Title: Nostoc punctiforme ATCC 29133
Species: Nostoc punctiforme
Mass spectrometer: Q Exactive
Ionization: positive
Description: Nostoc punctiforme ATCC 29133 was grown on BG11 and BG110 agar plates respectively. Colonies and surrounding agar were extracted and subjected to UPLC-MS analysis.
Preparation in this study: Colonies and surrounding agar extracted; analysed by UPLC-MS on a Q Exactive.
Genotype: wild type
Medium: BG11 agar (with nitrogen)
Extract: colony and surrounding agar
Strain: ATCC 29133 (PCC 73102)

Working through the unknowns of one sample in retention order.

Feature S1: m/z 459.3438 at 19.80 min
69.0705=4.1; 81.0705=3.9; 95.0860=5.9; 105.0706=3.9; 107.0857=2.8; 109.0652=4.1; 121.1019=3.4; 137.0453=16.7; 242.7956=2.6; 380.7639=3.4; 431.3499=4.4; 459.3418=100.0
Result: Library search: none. No formula scored well. Low-mass fragments fit 121.1019 C9H13+, 109.0652 C7H9O+, 107.0857 C8H11+, 105.0706 C8H9+, 95.0860 C7H11+, 81.0705 C6H9+, 69.0705 C5H9+.

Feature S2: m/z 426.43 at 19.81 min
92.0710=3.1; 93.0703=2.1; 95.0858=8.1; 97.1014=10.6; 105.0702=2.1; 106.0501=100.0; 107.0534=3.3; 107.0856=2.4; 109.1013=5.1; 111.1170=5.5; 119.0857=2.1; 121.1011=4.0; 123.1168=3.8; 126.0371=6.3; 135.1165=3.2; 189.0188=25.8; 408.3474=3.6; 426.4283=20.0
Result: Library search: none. No formula scored well. Low-mass fragments fit 111.1170 C8H15+, 109.1013 C8H13+, 106.0501 C3H8NO3+, 97.1014 C7H13+, 95.0858 C7H11+.

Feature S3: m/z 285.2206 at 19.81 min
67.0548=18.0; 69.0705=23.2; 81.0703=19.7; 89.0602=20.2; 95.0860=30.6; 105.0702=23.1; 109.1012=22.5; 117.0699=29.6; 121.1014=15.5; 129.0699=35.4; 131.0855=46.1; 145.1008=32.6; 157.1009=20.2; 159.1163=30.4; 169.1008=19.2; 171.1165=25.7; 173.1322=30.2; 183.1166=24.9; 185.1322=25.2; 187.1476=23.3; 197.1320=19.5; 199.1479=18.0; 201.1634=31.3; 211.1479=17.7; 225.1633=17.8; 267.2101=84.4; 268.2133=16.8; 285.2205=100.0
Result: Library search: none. No formula scored well. Low-mass fragments fit 131.0855 C10H11+, 129.0699 C10H9+, 121.1014 C9H13+, 117.0699 C9H9+, 109.1012 C8H13+, 105.0702 C8H9+, 95.0860 C7H11+, 81.0703 C6H9+, 69.0705 C5H9+, 67.0548 C5H7+.

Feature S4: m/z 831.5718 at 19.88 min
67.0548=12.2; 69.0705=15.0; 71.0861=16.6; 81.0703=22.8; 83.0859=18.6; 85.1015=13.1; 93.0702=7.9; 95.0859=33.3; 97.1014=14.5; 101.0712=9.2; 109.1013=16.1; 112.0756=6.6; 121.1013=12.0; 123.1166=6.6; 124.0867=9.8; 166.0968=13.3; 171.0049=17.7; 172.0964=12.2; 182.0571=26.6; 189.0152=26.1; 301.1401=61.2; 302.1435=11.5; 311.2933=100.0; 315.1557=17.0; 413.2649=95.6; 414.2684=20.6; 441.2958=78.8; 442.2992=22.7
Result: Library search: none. No formula scored well. Low-mass fragments fit 121.1013 C9H13+, 112.0756 C6H10NO+, 109.1013 C8H13+, 101.0712 C4H9N2O+, 97.1014 C7H13+, 95.0859 C7H11+, 93.0702 C7H9+, 85.1015 C6H13+, 83.0859 C6H11+, 81.0703 C6H9+, 71.0861 C5H11+, 69.0705 C5H9+, 67.0548 C5H7+.

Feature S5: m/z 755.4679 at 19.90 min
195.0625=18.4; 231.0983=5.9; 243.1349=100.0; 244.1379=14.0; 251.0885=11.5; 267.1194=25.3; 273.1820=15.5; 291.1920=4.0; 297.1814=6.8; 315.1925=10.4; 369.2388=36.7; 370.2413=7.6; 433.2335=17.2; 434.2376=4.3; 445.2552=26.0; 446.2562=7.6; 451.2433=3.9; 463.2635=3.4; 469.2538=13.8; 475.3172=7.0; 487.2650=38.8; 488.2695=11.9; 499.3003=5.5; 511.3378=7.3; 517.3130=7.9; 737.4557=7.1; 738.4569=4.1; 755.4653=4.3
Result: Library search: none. No formula scored well.

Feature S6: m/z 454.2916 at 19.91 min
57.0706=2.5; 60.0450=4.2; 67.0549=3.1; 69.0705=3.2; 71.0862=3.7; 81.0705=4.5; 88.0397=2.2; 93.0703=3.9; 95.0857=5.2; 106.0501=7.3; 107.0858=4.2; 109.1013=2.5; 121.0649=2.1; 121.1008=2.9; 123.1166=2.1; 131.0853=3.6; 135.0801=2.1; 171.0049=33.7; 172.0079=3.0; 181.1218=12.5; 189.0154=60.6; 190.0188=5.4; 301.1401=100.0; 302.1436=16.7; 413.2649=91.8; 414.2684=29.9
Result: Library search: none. No formula scored well. Low-mass fragments fit 106.0501 C3H8NO3+, 95.0857 C7H11+.

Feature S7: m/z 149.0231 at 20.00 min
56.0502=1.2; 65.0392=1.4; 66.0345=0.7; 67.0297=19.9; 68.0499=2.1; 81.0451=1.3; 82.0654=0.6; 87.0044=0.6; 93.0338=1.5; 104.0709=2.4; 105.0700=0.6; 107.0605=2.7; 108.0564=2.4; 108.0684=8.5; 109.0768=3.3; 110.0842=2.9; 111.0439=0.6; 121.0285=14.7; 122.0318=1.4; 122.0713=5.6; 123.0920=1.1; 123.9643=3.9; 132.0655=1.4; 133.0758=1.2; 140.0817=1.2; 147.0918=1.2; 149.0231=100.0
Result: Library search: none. No formula scored well. Low-mass fragments fit 93.0338 C6H5O+, 67.0297 C3H3N2+, 65.0392 C5H5+.

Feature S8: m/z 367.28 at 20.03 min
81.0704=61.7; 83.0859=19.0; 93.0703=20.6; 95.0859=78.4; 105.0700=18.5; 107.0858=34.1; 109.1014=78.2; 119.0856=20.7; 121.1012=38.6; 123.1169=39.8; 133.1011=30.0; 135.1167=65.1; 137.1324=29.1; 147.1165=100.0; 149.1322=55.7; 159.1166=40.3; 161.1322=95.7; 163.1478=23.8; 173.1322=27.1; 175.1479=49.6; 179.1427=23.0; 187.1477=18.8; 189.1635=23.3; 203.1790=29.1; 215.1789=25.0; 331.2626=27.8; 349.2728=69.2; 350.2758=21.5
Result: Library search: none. No formula scored well. Low-mass fragments fit 137.1324 C10H17+, 135.1167 C10H15+, 133.1011 C10H13+, 123.1169 C9H15+, 121.1012 C9H13+, 119.0856 C9H11+, 109.1014 C8H13+, 107.0858 C8H11+, 105.0700 C8H9+, 95.0859 C7H11+, 93.0703 C7H9+, 83.0859 C6H11+, 81.0704 C6H9+.

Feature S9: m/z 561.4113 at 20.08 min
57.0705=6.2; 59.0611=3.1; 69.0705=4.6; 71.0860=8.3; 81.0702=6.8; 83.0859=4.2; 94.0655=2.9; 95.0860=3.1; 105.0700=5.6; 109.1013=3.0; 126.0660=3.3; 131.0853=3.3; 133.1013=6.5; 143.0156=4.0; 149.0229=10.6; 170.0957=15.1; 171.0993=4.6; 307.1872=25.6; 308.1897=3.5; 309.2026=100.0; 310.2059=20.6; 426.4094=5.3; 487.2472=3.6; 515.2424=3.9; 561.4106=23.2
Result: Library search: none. No formula scored well. Low-mass fragments fit 133.1013 C10H13+, 105.0700 C8H9+, 81.0702 C6H9+, 71.0860 C5H11+, 57.0705 C4H9+.

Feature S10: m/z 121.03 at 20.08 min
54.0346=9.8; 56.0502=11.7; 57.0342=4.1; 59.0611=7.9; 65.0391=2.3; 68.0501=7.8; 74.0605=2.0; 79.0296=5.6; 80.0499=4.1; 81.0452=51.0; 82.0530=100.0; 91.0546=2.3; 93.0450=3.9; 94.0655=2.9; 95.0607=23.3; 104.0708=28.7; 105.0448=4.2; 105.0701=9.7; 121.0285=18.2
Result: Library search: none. No formula scored well. Low-mass fragments fit 59.0611 C2H7N2+.

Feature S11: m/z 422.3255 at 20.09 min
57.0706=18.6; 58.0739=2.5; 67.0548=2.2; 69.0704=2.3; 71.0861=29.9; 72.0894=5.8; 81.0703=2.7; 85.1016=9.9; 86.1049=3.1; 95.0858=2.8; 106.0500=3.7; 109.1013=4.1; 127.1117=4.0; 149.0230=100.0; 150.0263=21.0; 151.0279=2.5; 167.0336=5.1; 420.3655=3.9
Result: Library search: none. No formula scored well. Low-mass fragments fit 85.1016 C6H13+, 71.0861 C5H11+.

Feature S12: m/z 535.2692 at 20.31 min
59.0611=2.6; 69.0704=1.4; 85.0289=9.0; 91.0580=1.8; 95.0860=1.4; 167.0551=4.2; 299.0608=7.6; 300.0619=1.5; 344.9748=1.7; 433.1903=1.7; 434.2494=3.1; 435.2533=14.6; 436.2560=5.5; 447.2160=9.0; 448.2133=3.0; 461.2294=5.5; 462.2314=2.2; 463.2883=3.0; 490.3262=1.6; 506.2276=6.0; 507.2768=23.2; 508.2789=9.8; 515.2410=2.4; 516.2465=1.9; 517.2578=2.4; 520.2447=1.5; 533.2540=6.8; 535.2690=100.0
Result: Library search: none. No formula scored well. Low-mass fragments fit 95.0860 C7H11+, 85.0289 C4H5O2+, 69.0704 C5H9+.

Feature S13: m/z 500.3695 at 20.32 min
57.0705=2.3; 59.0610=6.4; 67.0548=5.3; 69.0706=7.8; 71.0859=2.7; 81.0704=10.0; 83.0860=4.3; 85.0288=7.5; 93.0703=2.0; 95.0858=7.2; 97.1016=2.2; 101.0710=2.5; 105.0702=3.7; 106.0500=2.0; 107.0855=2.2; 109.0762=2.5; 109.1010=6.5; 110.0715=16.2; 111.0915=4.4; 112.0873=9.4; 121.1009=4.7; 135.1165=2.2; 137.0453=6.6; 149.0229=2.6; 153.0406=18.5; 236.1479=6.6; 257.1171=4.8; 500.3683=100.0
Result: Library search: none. No formula scored well. Low-mass fragments fit 112.0873 C5H10N3+, 111.0915 C6H11N2+, 110.0715 C5H8N3+, 109.1010 C8H13+, 109.0762 C6H9N2+, 107.0855 C8H11+, 106.0500 C3H8NO3+, 105.0702 C8H9+, 101.0710 C4H9N2O+, 97.1016 C7H13+, 95.0858 C7H11+, 93.0703 C7H9+, 85.0288 C4H5O2+, 83.0860 C6H11+, 81.0704 C6H9+, 71.0859 C5H11+, 69.0706 C5H9+, 67.0548 C5H7+, 59.0610 C2H7N2+, 57.0705 C4H9+.

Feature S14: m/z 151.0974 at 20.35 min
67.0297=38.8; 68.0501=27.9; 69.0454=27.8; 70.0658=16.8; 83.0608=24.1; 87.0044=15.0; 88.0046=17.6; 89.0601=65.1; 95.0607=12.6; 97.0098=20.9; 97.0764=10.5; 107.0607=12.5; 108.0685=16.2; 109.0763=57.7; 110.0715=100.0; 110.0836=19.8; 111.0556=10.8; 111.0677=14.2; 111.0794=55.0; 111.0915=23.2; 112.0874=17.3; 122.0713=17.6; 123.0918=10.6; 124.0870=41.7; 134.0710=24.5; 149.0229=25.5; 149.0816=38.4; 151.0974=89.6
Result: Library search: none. No formula scored well. Low-mass fragments fit 149.0816 C6H13O4+, 124.0870 C6H10N3+, 123.0918 C7H11N2+, 122.0713 C6H8N3+, 112.0874 C5H10N3+, 110.0715 C5H8N3+, 109.0763 C6H9N2+, 107.0607 C6H7N2+, 97.0764 C5H9N2+, 95.0607 C5H7N2+, 89.0601 C4H9O2+, 83.0608 C4H7N2+, 70.0658 C4H8N+, 69.0454 C3H5N2+, 68.0501 C4H6N+, 67.0297 C3H3N2+.

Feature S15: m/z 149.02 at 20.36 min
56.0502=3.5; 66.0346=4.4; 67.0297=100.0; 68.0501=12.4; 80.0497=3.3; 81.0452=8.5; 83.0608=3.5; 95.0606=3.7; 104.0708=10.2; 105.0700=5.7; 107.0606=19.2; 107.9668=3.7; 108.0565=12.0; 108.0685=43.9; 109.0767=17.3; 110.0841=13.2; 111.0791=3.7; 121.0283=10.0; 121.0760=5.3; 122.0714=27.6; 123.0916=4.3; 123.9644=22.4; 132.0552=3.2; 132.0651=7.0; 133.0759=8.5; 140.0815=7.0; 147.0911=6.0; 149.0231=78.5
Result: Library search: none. No formula scored well.

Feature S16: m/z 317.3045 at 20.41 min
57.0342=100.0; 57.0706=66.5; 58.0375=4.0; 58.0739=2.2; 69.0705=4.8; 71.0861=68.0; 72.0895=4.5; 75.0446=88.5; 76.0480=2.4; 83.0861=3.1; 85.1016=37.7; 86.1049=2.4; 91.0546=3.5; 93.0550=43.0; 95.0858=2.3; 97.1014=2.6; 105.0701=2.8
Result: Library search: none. No formula scored well. Low-mass fragments fit 93.0550 C3H9O3+, 85.1016 C6H13+, 75.0446 C3H7O2+, 71.0861 C5H11+.

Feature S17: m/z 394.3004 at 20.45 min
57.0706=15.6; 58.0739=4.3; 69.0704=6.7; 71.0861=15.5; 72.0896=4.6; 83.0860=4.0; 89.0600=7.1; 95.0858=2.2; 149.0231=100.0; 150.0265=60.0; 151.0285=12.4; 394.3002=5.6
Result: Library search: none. No formula scored well. Low-mass fragments fit 89.0600 C4H9O2+, 71.0861 C5H11+, 69.0704 C5H9+.

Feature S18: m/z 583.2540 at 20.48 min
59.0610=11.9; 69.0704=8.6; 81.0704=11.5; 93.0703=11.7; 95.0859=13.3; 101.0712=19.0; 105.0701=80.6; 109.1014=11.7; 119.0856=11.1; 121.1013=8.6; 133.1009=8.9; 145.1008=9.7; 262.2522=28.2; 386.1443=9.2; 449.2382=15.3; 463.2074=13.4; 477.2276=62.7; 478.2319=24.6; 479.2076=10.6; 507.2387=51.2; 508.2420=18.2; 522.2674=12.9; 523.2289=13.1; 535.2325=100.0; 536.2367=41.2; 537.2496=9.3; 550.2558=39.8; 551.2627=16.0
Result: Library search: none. No formula scored well. Low-mass fragments fit 121.1013 C9H13+, 119.0856 C9H11+, 109.1014 C8H13+, 105.0701 C8H9+, 101.0712 C4H9N2O+, 95.0859 C7H11+, 93.0703 C7H9+, 81.0704 C6H9+, 69.0704 C5H9+, 59.0610 C2H7N2+.

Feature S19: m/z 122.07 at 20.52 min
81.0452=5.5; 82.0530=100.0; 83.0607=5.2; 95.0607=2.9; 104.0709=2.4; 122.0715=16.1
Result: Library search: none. No formula scored well. Low-mass fragments fit 83.0607 C4H7N2+, 81.0452 C4H5N2+.
